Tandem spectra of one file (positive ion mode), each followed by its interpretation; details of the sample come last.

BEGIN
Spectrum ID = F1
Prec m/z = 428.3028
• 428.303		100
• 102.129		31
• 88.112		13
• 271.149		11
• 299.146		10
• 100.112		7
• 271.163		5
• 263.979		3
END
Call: By mass alone: 102.129 C6H16N+, 100.112 C6H14N+, 88.112 C5H14N+. Observed at 871 s.

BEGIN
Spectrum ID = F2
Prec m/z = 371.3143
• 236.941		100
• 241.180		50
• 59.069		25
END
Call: Best ion formula, uncertain: C22H43O4+. Observed at 1116 s.

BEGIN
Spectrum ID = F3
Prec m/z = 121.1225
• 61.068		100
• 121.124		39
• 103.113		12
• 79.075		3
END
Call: Best ion formula, uncertain: C6H17O2+. Some main peaks are unassigned, so the spectrum may be mixed. Observed at 1128 s.

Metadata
Study design: Rats selectively bred for low (LCR) or high (HCR) running capacity were sampled at rest or after 10 minutes of exercise. Mitochondria isolated from gastrocnemius muscle were profiled by lipidomics-style LC-MS. The design compares exercise versus rest and the two lines.
Run type: pooled QC
Method: positive mode
Study: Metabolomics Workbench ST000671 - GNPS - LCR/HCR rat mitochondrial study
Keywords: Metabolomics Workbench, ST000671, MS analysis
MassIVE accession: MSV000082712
